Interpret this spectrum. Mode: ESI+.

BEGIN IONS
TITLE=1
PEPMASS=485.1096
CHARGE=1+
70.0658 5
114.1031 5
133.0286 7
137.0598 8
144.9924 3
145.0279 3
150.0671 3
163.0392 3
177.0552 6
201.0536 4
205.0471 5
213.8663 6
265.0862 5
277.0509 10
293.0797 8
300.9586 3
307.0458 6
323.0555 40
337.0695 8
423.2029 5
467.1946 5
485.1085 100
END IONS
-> Low-mass fragments fit 70.0658 C4H8N+. No confident formula. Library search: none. Elutes at 5.4 min. Energy setting: 40.

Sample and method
Source: Triticum aestivum
Acquired on: Thermo Q Exactive HF-X Orbitrap
Extract: 80% methanol
Method: positive polarity, C18
Material: grain
Strain: Zhengmai 7698
This injection: cultivar: ZM7698; sample source: wheat grains
Data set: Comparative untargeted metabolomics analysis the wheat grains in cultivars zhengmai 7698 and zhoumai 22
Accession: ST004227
